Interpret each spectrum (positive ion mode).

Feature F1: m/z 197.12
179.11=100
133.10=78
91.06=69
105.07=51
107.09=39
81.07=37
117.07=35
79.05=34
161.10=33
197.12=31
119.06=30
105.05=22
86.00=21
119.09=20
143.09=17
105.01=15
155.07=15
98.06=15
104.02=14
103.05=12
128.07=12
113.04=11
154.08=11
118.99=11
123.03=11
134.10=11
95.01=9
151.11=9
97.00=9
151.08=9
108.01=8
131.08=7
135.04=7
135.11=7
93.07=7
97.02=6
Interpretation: [M+H]+ of C11H16O3, probably Loliolide, CC1(C)CC(O)CC2(C)OC(=O)C=C12. (p = 0.81). Observed at 145 s.
Ranked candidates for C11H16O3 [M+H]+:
Loliolide, CC1(C)CC(O)CC2(C)OC(=O)C=C12: 0.81
not listed: 0.19

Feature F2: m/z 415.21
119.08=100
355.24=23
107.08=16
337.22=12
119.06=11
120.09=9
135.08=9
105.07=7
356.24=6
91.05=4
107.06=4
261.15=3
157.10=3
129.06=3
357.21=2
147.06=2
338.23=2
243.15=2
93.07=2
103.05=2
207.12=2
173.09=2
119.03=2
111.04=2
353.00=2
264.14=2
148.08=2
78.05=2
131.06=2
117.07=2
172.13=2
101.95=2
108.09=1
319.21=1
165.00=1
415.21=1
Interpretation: [M+Na]+ of C22H32O6; a weak lead is CC(=O)OCC(=CC(=O)O)CCC1C(C=O)=CC(O)C2C(C)(C)CCCC12C or something close to it. (p = 0.58). Observed at 212 s.
Ranked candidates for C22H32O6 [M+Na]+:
CC(=O)OCC(=CC(=O)O)CCC1C(C=O)=CC(O)C2C(C)(C)CCCC12C: 0.43
not listed: 0.57

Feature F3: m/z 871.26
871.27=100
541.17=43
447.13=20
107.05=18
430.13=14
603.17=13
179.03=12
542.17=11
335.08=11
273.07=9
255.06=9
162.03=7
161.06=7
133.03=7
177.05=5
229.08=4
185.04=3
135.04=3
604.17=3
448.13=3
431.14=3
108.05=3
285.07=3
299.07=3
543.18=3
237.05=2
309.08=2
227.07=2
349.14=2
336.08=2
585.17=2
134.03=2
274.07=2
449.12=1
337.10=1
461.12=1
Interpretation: Ion formula probably C40H48NaO20+. (p = 0.51). Observed at 164 s.

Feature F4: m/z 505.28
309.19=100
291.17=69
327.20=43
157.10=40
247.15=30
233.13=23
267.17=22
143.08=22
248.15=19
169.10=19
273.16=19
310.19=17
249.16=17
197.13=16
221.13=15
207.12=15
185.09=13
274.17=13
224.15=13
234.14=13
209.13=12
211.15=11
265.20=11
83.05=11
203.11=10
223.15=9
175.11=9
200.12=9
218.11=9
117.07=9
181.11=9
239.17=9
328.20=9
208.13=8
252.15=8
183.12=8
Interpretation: Ion formula probably C28H41O8+. (p = 0.63). Observed at 211 s.

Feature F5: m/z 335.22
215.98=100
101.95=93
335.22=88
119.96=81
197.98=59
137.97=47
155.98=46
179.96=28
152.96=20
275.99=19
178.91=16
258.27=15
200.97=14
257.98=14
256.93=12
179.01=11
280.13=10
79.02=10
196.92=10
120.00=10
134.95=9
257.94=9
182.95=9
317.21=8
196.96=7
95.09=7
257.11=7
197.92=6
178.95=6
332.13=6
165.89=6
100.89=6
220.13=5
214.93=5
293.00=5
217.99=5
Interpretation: Ion formula probably C20H31O4+. This scan alone may not settle the call. Observed at 218 s.

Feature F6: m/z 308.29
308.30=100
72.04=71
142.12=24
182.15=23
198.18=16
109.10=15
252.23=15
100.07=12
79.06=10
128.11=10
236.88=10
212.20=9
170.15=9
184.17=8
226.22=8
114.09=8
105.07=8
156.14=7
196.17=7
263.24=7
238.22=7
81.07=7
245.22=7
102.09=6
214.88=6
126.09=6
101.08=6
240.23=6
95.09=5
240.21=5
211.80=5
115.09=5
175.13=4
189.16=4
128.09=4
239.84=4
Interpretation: A weak lead: FA 20:2 amide, C20H37NO, [M+H]+. (p = 0.58). Observed at 286 s.

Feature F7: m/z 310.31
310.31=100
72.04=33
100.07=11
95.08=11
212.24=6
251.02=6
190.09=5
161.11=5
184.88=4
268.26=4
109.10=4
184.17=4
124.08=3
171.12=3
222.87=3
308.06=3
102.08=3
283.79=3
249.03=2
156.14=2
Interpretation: Ion formula probably C20H40NO+. This scan alone may not settle the call. (p = 0.80). Observed at 306 s.
Ranked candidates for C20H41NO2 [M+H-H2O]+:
(2-amino-2-methylpropyl) hexadecanoate, CCCCCCCCCCCCCCCC(=O)OCC(C)(C)N: 0.30
12-hydroxy-N,N-dimethyloctadecanamide, CCCCCCC(O)CCCCCCCCCCC(=O)N(C)C: 0.03
not listed: 0.67

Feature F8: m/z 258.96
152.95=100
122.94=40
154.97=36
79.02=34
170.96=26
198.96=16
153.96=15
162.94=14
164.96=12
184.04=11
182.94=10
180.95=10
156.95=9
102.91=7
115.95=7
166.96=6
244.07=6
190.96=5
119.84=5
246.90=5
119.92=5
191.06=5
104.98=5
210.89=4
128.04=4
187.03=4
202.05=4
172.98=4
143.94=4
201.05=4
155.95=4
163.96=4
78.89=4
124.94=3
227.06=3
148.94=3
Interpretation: Reads as inorganic or metal-containing ion. (p = 0.80). Observed at 392 s.

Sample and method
MS platform: Maxis II HD Bruker q-TOF
This injection: run type: standard
Dataset: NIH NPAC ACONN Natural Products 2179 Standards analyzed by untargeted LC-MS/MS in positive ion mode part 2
